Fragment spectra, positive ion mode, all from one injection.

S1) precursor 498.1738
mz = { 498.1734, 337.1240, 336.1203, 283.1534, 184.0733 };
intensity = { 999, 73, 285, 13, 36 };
ion = ["precursor", "", "C18H19NNaO4+", "C15H23O5+", "C10H11NNaO+"]
Identity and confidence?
Tentatively COc1cc(C=CC(=O)NCCc2ccc(O)cc2)ccc1OC1OC(CO)C(O)C(O)C1O or a related isomer (C24H29NO9, [M+Na]+). Class: Organooxygen compounds. Elutes at 2.4 min.
Chance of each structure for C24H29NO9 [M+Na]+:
0.07 COc1cc(C=CC(=O)NCCc2ccc(O)cc2)ccc1OC1OC(CO)C(O)C(O)C1O
0.07 COc1cc2c(cc1OC1OC(CO)C(O)C(O)C1O)CCN1C(=O)C=C3C=CC(OC)CC321
0.86 something else

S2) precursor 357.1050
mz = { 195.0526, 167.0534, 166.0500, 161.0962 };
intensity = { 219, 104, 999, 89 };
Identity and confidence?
Ranked ion formulas (unconfirmed): C13H17N4O8+, score 0.18; C16H16F3N2O4+, score 0.09. Mass differences fit C6H10O5 to 195.0526. Elutes at 2.3 min.

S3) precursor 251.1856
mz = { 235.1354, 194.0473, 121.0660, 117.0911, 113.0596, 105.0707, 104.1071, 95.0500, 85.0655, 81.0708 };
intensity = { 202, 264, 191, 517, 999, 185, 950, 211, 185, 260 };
ion = ["", "", "", "C6H13O2+", "C6H9O2+", "C8H9+", "", "C6H7O+", "C5H9O+", "C6H9+"]
Annotation?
Tentative composition C12H27O5+. Elutes at 2.5 min.

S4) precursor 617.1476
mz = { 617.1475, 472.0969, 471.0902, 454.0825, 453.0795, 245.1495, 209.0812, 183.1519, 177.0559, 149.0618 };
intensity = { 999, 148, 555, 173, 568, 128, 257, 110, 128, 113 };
ion = ["precursor", "C21H21NaO11+•", "C21H20NaO11+", "", "C21H18NaO10+", "", "C11H13O4+", "", "", ""]
Best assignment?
[M+Na]+ of C27H30O15; probably 2''-O-rhamnosylisoorietin, CC1OC(OC2C(c3c(O)cc4oc(-c5ccc(O)c(O)c5)cc(=O)c4c3O)OC(CO)C(O)C2O)C(O)C(O)C1O or a near isomer. Elutes at 2.3 min.

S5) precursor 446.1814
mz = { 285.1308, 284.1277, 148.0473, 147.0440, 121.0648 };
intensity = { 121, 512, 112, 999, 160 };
ion = ["", "C17H18NO3+", "", "C9H7O2+", "C8H9O+"]
Annotation?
Tentatively O=C(C=Cc1ccc(OC2OC(CO)C(O)C(O)C2O)cc1)NCCc1ccc(O)cc1 or a related isomer (C23H27NO8, [M+H]+). Class: Organooxygen compounds. Elutes at 2.3 min.
Chance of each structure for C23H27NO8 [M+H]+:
0.30 O=C(C=Cc1ccc(O)cc1)NCCc1ccc(OC2OC(CO)C(O)C(O)C2O)cc1
0.30 O=C(C=Cc1ccc(OC2OC(CO)C(O)C(O)C2O)cc1)NCCc1ccc(O)cc1
0.40 something else

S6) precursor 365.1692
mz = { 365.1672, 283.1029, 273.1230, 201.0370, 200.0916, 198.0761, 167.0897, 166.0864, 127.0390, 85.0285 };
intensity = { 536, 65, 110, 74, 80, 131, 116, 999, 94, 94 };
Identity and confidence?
By mass alone: 85.0285 C4H5O2+. Elutes at 2.3 min.

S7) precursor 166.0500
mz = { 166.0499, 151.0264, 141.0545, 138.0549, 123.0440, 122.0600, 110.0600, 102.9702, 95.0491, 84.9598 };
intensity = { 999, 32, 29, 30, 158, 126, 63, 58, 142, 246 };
ion = ["precursor", "C7H5NO3+•", "", "C7H8NO2+", "C7H7O2+", "C7H8NO+", "C6H8NO+", "", "C6H7O+", ""]
What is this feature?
The ion is C8H8NO3+. Class: Benzoxazoles. Possibly formed in the source. Elutes at 2.3 min.

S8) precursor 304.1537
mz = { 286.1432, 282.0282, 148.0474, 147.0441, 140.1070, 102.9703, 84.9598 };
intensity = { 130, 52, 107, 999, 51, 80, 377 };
ion = ["C17H20NO3+", "", "", "C9H7O2+", "C8H14NO+", "", ""]
What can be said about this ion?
Ion C17H22NO4+, likely [M+H]+ of C17H21NO4; structure open. Elutes at 2.4 min.

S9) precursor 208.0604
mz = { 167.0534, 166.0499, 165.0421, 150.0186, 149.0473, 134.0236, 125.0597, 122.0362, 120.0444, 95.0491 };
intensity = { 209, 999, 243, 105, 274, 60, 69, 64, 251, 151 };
ion = ["", "C8H8NO3+", "C8H7NO3+•", "C7H4NO3+", "C8H7NO2+•", "C7H4NO2+", "C7H9O2+", "", "C7H6NO+", "C6H7O+"]
What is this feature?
Tentative composition C10H10NO4+. Elutes at 2.4 min.

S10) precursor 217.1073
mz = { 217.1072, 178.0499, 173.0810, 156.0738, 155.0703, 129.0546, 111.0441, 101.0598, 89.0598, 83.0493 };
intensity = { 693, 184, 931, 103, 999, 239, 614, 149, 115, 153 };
ion = ["precursor", "", "C8H13O4+", "", "C8H11O3+", "C6H9O3+", "C6H7O2+", "C5H9O2+", "C4H9O2+", "C5H7O+"]
Identity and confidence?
Tentatively Lactone G (AA-DEG), O=C1CCCCC(=O)OCCOCCO1 (C10H16O5, [M+H]+). Elutes at 2.3 min.
Chance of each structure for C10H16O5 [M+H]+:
0.62 Lactone G (AA-DEG), O=C1CCCCC(=O)OCCOCCO1
0.38 something else

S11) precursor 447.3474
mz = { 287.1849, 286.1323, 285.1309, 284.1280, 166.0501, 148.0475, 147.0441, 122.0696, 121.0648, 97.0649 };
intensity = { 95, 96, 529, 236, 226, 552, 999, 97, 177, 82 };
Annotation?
Ion C28H47O4+, likely [M+H]+ of C28H46O4; structure open. Some main peaks are unassigned, so the spectrum may be mixed. Elutes at 2.4 min.

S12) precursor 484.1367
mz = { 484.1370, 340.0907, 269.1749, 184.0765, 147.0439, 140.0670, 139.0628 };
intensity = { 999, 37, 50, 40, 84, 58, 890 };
ion = ["precursor", "", "", "C12H10NO+", "C9H7O2+", "", "C7H9NO2+•"]
Annotation?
Tentatively O=C(C=Cc1ccc(OC2OC(CO)C(O)C(O)C2O)cc1)NCCc1ccc(O)cc1 or a related isomer (C23H27NO8, [M+K]+). Class: Organooxygen compounds. Another ion of the same compound would help confirm this. Elutes at 2.3 min.

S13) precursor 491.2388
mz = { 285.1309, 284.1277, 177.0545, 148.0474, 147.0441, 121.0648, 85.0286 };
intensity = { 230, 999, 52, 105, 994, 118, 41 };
ion = ["", "C17H18NO3+", "C10H9O3+", "", "C9H7O2+", "C8H9O+", "C4H5O2+"]
Identity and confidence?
Tentative composition C25H35N2O8+. Another ion of the same compound would help confirm this. Elutes at 2.3 min.

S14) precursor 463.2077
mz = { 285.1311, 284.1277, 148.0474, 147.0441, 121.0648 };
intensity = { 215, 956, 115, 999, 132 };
ion = ["", "C17H18NO3+", "", "C9H7O2+", "C8H9O+"]
What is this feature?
Tentatively O=C(C=Cc1ccc(OC2OC(CO)C(O)C(O)C2O)cc1)NCCc1ccc(O)cc1 or a related isomer (C23H27NO8, [M+NH4]+). Class: Organooxygen compounds. Elutes at 2.3 min.
Chance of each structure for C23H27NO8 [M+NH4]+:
0.21 O=C(C=Cc1ccc(O)cc1)NCCc1ccc(OC2OC(CO)C(O)C(O)C2O)cc1
0.20 O=C(C=Cc1ccc(OC2OC(CO)C(O)C(O)C2O)cc1)NCCc1ccc(O)cc1
0.59 something else

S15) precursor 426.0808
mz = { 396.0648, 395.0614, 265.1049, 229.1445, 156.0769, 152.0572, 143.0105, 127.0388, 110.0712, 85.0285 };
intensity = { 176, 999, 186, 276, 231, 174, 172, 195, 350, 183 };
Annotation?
Ranked ion formulas (unconfirmed): C15H17N5O8P+, score 0.30. By mass alone: 110.0712 C5H8N3+, 85.0285 C4H5O2+. Commonly read as 110.0712 (histidine immonium), though other structures fit. Elutes at 2.4 min.

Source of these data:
Source: Zea mays with Bacillus subtilis
Acquired on: Q-Exactive
Preparation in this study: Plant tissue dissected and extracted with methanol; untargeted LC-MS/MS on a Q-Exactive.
Treatment: Bacillus subtilis inoculation
Extract: methanol
Material: corn plant tissue
Data set: Corn-Bacillus Interaction V
